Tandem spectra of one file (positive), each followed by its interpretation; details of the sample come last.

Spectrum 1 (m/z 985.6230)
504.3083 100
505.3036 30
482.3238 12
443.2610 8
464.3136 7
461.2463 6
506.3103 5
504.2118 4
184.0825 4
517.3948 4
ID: Best ion formula, uncertain: C46H96N2NaO14P2+. This ion alone may not settle the call. Eluted at 434 s.

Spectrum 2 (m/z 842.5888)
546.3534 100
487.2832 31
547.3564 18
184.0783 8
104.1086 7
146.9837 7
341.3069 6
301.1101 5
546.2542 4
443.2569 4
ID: Best ion formula, uncertain: C46H85NO10P+. This scan alone may not settle the call. Eluted at 436 s.
Fragment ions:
146.9837 = C4H4O4P+
487.2832 = C25H44O7P+
546.3534 = C28H53NO7P+

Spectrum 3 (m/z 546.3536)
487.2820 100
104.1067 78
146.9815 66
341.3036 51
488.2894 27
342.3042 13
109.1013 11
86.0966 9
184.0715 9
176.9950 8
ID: The ion is C26H54NNaO7P+. Class: Glycerophospholipids. Eluted at 439 s.
Fragment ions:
86.0966 = C5H12N+
104.1067 = C5H14NO+
109.1013 = C8H13+
146.9815 = C2H5NaO4P+
341.3036 = C21H41O3+

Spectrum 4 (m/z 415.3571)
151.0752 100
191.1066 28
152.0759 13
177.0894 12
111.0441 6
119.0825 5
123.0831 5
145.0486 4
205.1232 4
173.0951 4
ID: Formula candidates: C28H47O2+ (44% of fragment height). If C28H47O2+: fragment formulas: 191.1066 C12H15O2+, 173.0951 C12H13O+, 151.0752 C9H11O2+, 111.0441 C6H7O2+. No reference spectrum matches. Eluted at 439 s.

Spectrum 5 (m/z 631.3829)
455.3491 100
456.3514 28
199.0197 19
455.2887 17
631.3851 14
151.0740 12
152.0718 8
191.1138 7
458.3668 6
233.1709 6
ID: Best ion formula, uncertain: C34H56NaO9+. This ion alone may not settle the call. Eluted at 439 s.
Fragment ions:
455.3491 = C28H48NaO3+
631.3851 = C34H56NaO9+ (precursor)

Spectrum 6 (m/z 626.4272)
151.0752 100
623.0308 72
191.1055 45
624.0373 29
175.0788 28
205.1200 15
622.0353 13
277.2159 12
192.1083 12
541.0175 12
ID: Best ion formula, uncertain: C34H60NO9+. Much of the strong signal is not assigned to this ion. Eluted at 440 s.

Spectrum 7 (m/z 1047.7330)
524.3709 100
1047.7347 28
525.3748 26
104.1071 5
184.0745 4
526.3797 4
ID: The ion is C52H109N2O14P2+. Much of the strong signal is not assigned to this ion. Eluted at 442 s.

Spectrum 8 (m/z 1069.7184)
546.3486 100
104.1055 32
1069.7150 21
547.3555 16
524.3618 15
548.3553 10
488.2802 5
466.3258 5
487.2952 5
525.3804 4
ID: Best ion formula, uncertain: C52H108N2NaO14P2+. This ion alone may not settle the call. Much of the strong signal is not assigned to this ion. Eluted at 443 s.

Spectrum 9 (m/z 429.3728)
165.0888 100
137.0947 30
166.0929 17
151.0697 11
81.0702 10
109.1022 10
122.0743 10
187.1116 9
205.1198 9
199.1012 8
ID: Best ion formula, uncertain: C29H49O2+. This scan alone may not settle the call. Much of the strong signal is not assigned to this ion. Eluted at 446 s.

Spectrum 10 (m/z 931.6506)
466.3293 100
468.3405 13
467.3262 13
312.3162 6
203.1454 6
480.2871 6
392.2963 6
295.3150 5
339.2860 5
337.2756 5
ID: Best ion formula, uncertain: C53H92N2O9P+. This scan alone may not settle the call. Eluted at 447 s.

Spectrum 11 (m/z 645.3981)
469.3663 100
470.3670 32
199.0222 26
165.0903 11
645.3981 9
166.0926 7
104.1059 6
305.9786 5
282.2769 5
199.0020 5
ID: Best ion formula, uncertain: C35H58NaO9+. This scan alone may not settle the call. Eluted at 449 s.
Fragment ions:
165.0903 = C10H13O2+
645.3981 = C35H58NaO9+ (precursor)

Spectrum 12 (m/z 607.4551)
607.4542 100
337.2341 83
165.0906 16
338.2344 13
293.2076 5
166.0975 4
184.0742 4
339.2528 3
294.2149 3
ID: Best ion formula, uncertain: C34H64NaO7+. Eluted at 454 s.
Fragment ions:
165.0906 = C10H13O2+
293.2076 = C16H30NaO3+
337.2341 = C18H34NaO4+
607.4542 = C34H64NaO7+ (precursor)

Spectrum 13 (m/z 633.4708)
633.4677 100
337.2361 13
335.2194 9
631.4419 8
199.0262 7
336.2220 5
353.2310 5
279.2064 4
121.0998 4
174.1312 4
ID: Best ion formula, uncertain: C36H66NaO7+. This scan alone may not settle the call. Eluted at 487 s.

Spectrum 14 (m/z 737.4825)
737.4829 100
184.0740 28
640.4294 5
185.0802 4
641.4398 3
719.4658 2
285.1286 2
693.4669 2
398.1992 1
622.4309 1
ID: Best ion formula, uncertain: C38H71N2NaO8P+. This ion alone may not settle the call. Eluted at 492 s.
Fragment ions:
184.0740 = C5H15NO4P+
640.4294 = C33H64NNaO7P+ loss of C5H7NO
737.4829 = C38H71N2NaO8P+ (precursor)

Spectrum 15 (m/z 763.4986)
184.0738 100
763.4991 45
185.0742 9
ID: Best ion formula, uncertain: C40H73N2NaO8P+. This ion alone may not settle the call. Eluted at 500 s.

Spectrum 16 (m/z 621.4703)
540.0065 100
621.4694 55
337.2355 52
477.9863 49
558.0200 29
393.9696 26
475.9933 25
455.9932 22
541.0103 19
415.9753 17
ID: Best ion formula, uncertain: C35H66NaO7+. This scan alone may not settle the call. Much of the strong signal is not assigned to this ion. Eluted at 504 s.

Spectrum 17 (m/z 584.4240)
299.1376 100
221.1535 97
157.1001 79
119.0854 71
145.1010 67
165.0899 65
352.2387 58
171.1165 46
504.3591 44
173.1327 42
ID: Low-mass fragments fit 173.1327 C13H17+, 171.1165 C13H15+, 145.1010 C11H13+, 119.0854 C9H11+. No confident formula. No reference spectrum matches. Eluted at 552 s.

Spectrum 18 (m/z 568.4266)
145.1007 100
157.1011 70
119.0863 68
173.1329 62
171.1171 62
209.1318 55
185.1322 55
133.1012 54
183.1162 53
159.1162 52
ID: Low-mass fragments fit 173.1329 C13H17+, 171.1171 C13H15+, 159.1162 C12H15+, 157.1011 C12H13+, 145.1007 C11H13+, 133.1012 C10H13+. No confident formula. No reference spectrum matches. Eluted at 569 s.

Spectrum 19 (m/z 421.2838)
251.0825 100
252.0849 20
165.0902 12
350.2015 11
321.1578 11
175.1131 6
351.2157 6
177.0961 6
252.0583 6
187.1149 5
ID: Best ion formula, uncertain: C27H37N2O2+. This scan alone may not settle the call. Eluted at 593 s.

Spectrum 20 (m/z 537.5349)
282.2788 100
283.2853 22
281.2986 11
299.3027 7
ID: Tentatively N-[2-(hexadecanoylamino)ethyl]hexadecanamide, CCCCCCCCCCCCCCCC(=O)NCCNC(=O)CCCCCCCCCCCCCCC or a related isomer (C34H68N2O2, [M+H]+). Class: Fatty Acyls. This scan alone may not settle the call. Eluted at 611 s.
Fragment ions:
282.2788 = C18H36NO+
Possible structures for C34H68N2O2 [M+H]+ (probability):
N-[2-(hexadecanoylamino)ethyl]hexadecanamide, CCCCCCCCCCCCCCCC(=O)NCCNC(=O)CCCCCCCCCCCCCCC (0.59)
not listed (0.41)

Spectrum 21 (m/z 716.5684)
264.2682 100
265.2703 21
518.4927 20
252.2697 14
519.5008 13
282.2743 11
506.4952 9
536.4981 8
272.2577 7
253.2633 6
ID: Tentatively the lipid HexCer 34:1;O3 (C40H77NO9, [M+H]+). Eluted at 618 s.
Fragment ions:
264.2682 = C18H34N+
272.2577 = C16H34NO2+
518.4927 = C34H64NO2+

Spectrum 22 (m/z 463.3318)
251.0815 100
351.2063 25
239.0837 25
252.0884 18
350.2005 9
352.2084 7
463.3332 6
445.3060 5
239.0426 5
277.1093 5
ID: Tentatively 1,4-bis(octylamino)anthracene-9,10-dione, CCCCCCCCNc1ccc(NCCCCCCCC)c2c1C(=O)c1ccccc1C2=O or a related isomer (C30H42N2O2, [M+H]+). This scan alone may not settle the call. Eluted at 636 s.
Fragment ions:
251.0815 = C15H11N2O2+
252.0884 = C15H12N2O2+•
351.2063 = C22H27N2O2+
463.3332 = C30H43N2O2+ (precursor)
Possible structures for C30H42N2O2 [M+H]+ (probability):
1,4-bis(2-ethylhexylamino)anthracene-9,10-dione, CCCCC(CC)CNc1ccc(NCC(CC)CCCC)c2c1C(=O)c1ccccc1C2=O (0.30)
1,4-bis(octylamino)anthracene-9,10-dione, CCCCCCCCNc1ccc(NCCCCCCCC)c2c1C(=O)c1ccccc1C2=O (0.14)
not listed (0.56)

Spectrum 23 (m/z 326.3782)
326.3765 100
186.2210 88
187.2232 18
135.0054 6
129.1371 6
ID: Tentatively Didecyl-dimethylammonium, CCCCCCCCCC[N+](C)(C)CCCCCCCCCC or a related isomer (C22H48N, [M]+). Class: Organonitrogen compounds. Eluted at 682 s.
Fragment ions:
186.2210 = C12H28N+
326.3765 = C22H48N+ (precursor)
Possible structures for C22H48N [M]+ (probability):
Didecyl-dimethylammonium, CCCCCCCCCC[N+](C)(C)CCCCCCCCCC (0.68)
not listed (0.32)

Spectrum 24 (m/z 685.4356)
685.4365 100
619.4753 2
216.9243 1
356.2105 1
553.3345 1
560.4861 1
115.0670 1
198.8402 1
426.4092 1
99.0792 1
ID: Best ion formula, uncertain: C42H63NaO4P+. This ion alone may not settle the call. Eluted at 707 s.

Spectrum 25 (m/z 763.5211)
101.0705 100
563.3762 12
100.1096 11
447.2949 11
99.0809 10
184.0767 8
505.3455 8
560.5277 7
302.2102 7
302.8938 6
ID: Low-mass fragments fit 101.0705 C4H9N2O+, 99.0809 C6H11O+. No confident formula. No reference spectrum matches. Eluted at 707 s.

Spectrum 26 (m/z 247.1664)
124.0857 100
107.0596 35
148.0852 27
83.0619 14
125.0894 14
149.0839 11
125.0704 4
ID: Best ion formula, uncertain: C12H19N6+. This scan alone may not settle the call. Eluted at 802 s.

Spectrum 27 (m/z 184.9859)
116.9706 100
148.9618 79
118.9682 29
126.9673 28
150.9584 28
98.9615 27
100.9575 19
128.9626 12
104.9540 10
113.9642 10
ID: Reads as inorganic or metal-containing ion. Eluted at 817 s.

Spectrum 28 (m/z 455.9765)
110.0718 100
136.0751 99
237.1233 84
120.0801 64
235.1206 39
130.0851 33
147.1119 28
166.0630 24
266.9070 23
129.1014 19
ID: Low-mass fragments fit 147.1119 C6H15N2O2+. No confident formula. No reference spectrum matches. Eluted at 823 s.

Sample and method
Source: Mus musculus
Instrument: maXis
Extract: methanol-water (7:3)
Treatment: vehicle gavage
Method: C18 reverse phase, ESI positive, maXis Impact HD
Material: caecum
Health: healthy
Background: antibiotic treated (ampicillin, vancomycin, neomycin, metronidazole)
Title: Antibiotic Mice All Tissue
